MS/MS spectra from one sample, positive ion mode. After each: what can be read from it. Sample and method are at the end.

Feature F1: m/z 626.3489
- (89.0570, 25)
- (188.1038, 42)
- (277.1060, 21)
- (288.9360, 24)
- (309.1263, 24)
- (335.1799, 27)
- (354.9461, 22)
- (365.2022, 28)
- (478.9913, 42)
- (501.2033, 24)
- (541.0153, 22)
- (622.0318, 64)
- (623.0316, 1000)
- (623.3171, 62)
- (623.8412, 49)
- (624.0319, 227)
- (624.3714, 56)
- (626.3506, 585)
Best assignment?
Ion formula probably C32H52NO11+. A better scan would help confirm this. Much of the strong signal is not assigned to this ion. RT = 3.0 min

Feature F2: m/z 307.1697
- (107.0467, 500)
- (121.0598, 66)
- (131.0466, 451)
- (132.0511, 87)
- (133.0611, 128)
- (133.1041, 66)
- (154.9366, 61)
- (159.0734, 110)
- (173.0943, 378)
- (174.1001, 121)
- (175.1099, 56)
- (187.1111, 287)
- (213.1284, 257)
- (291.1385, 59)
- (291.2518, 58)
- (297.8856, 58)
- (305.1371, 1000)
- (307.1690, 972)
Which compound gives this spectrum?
Ion formula C21H23O2+; adduct and structure open. A better scan would help confirm this. Much of the strong signal is not assigned to this ion. RT = 3.0 min

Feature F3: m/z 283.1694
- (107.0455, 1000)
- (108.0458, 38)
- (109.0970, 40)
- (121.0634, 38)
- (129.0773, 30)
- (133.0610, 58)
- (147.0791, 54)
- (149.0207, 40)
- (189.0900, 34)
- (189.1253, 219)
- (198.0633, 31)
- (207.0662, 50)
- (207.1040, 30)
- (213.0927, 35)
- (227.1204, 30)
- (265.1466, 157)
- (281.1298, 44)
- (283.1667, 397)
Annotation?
Ion formula probably C19H23O2+. A better scan would help confirm this. Much of the strong signal is not assigned to this ion. RT = 3.0 min

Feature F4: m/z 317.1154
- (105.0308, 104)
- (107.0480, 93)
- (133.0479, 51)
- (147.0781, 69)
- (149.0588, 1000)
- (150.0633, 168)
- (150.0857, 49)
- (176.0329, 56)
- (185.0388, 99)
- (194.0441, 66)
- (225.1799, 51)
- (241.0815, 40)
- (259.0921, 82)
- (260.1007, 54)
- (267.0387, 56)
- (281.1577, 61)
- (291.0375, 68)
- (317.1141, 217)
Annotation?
Likely formula C19H18O3 ([M+Na]+, ion C19H18NaO3+). Another ion of the same compound would help confirm this. (p = 0.75). RT = 3.0 min.
Peaks: m/z 105.0308 C5H6NaO+; m/z 107.0480 C7H7O+; m/z 149.0588 C9H9O2+; m/z 241.0815 C13H14NaO3+; m/z 317.1141 C19H18NaO3+ (precursor)

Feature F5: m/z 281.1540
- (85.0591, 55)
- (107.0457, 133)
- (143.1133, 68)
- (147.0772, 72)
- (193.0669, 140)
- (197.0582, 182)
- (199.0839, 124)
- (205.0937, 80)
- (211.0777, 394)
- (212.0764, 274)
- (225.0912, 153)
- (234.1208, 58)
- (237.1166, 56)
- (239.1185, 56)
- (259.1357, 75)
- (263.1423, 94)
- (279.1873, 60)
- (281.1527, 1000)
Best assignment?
Ion formula probably C19H21O2+. A better scan would help confirm this. RT = 3.1 min

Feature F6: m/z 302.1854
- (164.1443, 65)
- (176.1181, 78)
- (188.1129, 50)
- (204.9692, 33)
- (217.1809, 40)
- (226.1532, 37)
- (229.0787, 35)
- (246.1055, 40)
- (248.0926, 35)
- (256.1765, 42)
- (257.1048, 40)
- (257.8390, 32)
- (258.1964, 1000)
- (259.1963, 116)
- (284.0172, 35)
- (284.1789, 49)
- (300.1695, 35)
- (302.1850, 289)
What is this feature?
Neutral losses: CO2 to 258.1964. Ranked ion formulas (unconfirmed): C17H24N3O2+ 0.61; C15H29NO3P+ 0.11. The first would be C17H23N3O2 as [M+H]+. Under C17H24N3O2+: main product ions: 258.1964 C16H24N3+, 176.1181 C10H14N3+, 164.1443 C11H18N+. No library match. RT = 3.1 min

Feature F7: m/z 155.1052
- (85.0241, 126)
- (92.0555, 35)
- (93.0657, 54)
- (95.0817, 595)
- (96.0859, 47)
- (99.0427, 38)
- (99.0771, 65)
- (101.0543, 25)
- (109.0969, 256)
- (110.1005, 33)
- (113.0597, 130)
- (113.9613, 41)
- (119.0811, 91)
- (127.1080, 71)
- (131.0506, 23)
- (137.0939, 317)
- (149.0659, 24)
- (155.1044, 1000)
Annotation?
Ion formula C9H15O2+; adduct and structure open. A better scan would help confirm this. RT = 3.1 min

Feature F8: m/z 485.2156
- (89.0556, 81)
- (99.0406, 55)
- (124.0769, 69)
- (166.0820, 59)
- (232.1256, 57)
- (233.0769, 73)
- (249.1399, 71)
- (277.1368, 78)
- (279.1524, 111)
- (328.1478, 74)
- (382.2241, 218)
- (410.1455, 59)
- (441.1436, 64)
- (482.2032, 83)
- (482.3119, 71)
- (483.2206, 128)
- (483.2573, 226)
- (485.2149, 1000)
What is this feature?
Ion formula C25H34NaO8+; adduct and structure open. Another ion of the same compound would help confirm this. RT = 3.1 min

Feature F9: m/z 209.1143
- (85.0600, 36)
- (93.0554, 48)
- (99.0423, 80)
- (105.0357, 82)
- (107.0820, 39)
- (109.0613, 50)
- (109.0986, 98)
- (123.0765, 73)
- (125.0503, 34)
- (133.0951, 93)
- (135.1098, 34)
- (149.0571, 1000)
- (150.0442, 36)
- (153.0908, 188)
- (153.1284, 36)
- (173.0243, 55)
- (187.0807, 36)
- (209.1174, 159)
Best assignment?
Ion formula probably C10H18NaO3+. (p = 0.76). RT = 3.1 min.
Ranked candidates for C10H18O3 [M+Na]+: 11% Cyclobutyrol, CCC(C(=O)O)C1(O)CCCCC1; 89% not listed
Peaks: m/z 93.0554 C3H9O3+; m/z 109.0613 C5H10NaO+; m/z 123.0765 C6H12NaO+; m/z 149.0571 C7H10NaO2+; m/z 153.0908 C9H13O2+

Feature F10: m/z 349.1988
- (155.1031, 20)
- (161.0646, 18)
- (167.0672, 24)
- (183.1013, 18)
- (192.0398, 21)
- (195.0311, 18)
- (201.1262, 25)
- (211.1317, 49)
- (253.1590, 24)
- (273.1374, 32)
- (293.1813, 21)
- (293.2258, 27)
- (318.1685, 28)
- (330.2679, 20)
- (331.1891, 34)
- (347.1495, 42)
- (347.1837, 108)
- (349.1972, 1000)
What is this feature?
Ion formula probably C20H29O5+. A better scan would help confirm this. RT = 3.1 min

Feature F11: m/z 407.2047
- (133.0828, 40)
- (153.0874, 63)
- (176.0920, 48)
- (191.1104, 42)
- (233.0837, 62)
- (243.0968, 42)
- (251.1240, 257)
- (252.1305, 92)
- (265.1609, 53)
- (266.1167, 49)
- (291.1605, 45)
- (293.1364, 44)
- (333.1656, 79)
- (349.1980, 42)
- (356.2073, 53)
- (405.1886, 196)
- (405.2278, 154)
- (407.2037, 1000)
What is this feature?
Ion formula probably C22H31O7+. A better scan would help confirm this. RT = 3.1 min

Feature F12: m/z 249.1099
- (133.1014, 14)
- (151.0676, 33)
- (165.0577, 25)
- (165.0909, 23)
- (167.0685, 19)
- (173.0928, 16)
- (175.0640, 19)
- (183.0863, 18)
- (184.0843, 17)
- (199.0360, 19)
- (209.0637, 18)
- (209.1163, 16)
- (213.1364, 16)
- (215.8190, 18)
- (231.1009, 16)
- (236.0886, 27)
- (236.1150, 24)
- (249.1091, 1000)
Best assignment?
Ion formula C12H18NaO4+; adduct and structure open. Another ion of the same compound would help confirm this. RT = 3.1 min

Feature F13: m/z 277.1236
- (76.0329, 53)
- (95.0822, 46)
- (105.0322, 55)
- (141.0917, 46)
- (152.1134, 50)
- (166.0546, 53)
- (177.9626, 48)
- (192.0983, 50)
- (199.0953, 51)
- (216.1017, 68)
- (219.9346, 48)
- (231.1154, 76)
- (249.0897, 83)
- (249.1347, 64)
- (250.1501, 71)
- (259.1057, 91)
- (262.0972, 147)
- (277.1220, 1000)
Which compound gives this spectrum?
Ion formula probably C19H17O2+. A better scan would help confirm this. RT = 3.1 min

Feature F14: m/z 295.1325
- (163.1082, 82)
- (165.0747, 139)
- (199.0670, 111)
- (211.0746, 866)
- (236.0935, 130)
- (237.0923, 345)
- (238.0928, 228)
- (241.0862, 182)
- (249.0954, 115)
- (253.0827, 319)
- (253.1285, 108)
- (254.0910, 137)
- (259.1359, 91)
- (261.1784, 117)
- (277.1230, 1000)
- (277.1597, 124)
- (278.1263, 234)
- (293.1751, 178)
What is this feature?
Ion formula probably C19H19O3+. (p = 0.84). RT = 3.2 min.
Peaks: m/z 211.0746 C14H11O2+; m/z 237.0923 C16H13O2+; m/z 241.0862 C15H13O3+; m/z 253.0827 C16H13O3+; m/z 277.1230 C19H17O2+

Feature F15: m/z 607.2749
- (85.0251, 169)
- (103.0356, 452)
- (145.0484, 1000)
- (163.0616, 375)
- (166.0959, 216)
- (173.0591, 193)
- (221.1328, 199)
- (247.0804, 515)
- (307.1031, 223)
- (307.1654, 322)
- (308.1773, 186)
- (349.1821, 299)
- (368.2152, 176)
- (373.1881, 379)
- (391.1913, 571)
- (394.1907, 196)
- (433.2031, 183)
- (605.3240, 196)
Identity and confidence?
Likely formula C31H42O12 ([M+H]+, ion C31H43O12+). A better scan would help confirm this. (p = 0.89). RT = 3.2 min.
Peaks: m/z 145.0484 C6H9O4+; m/z 173.0591 C11H9O2+; m/z 221.1328 C17H17+; m/z 247.0804 C10H15O7+; m/z 307.1031 C12H19O9+; m/z 307.1654 C21H23O2+; m/z 349.1821 C16H29O8+; m/z 391.1913 C18H31O9+; m/z 433.2031 C20H33O10+

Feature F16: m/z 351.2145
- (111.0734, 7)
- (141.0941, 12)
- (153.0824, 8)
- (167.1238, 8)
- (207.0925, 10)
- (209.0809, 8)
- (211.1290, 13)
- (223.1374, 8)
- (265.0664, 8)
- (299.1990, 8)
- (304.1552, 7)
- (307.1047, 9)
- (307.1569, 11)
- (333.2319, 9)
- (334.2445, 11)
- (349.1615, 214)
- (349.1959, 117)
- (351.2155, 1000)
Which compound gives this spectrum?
Ion formula probably C18H32NaO5+. A better scan would help confirm this. RT = 3.2 min

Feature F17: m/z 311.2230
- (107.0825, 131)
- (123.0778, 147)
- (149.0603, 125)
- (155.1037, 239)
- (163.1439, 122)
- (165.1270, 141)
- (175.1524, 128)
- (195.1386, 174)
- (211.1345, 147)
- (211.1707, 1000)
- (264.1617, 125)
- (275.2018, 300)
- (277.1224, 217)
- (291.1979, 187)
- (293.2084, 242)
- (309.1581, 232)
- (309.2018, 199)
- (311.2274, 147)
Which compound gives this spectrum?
Ion formula C18H31O4+; adduct and structure open. A better scan would help confirm this. RT = 3.2 min

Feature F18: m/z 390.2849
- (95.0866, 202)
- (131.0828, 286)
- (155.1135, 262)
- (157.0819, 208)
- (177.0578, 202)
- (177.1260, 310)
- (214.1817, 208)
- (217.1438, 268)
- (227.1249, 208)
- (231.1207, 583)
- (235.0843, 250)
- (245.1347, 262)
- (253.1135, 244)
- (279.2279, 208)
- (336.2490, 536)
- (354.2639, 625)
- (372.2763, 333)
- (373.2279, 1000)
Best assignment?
Neutral losses: 2 H2O to 354.2639. Low-mass fragments fit 95.0866 C7H11+. Formula: undetermined. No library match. RT = 3.2 min

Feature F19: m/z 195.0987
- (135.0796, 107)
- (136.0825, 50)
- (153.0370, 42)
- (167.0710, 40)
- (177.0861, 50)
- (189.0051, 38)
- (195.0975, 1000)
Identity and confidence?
Ion formula probably C9H16NaO3+. RT = 3.2 min

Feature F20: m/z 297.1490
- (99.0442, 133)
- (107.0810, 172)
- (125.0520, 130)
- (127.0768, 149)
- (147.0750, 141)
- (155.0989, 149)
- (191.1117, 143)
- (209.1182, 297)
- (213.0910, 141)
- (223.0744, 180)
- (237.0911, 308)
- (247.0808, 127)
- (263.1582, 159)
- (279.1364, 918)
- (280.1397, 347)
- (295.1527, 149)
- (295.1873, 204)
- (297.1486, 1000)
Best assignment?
Ion formula probably C19H21O3+. RT = 3.2 min

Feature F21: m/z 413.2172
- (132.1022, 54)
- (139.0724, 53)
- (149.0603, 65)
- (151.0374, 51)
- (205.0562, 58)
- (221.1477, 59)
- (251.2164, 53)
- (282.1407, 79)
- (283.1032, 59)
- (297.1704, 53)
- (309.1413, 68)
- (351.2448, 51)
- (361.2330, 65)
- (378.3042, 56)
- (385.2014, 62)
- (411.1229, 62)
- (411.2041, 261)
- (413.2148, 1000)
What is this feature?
Ion formula probably C19H34NaO8+. Another ion of the same compound would help confirm this. RT = 3.3 min

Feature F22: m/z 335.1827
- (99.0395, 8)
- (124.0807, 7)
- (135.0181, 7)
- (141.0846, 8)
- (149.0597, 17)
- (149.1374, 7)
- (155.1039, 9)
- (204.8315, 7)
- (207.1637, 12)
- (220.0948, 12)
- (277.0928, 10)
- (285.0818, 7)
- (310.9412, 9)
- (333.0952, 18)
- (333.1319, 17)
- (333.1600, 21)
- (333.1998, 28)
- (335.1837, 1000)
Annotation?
Ion formula probably C17H28NaO5+. Another ion of the same compound would help confirm this. RT = 3.3 min

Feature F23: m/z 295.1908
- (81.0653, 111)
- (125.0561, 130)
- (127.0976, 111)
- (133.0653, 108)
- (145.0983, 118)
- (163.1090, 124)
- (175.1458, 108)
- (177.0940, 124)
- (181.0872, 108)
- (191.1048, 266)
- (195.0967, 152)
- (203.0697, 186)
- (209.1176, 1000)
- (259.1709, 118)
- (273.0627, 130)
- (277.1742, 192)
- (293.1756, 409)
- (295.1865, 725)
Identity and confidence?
Ion formula probably C17H27O4+. RT = 3.3 min

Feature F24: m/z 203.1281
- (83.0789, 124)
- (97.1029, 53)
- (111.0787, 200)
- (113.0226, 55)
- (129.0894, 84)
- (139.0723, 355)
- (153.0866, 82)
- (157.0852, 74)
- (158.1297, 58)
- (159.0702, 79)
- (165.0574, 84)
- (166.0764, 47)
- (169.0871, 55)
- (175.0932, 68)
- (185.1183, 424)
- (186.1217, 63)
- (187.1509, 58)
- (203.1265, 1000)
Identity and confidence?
Ion formula probably C10H19O4+. RT = 3.3 min

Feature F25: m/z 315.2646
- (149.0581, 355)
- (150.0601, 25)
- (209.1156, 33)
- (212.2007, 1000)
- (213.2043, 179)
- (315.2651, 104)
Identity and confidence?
Tentatively 2-[3-(decanoylamino)propyl-dimethylazaniumyl]acetate, CCCCCCCCCC(=O)NCCC[N+](C)(C)CC(=O)[O-] (C17H34N2O3, [M+H]+). (p = 0.52). RT = 3.3 min.
Ranked candidates for C17H34N2O3 [M+H]+: 52% 2-[3-(decanoylamino)propyl-dimethylazaniumyl]acetate, CCCCCCCCCC(=O)NCCC[N+](C)(C)CC(=O)[O-]; 48% not listed
Peaks: m/z 149.0581 C9H9O2+; m/z 212.2007 C13H26NO+; m/z 315.2651 C17H35N2O3+ (precursor)

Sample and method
Sample origin: Homo sapiens
MS platform: maXis
Sample metadata: clinical group: healthy; material: skin
Dataset: DrugMetabolism
Accession: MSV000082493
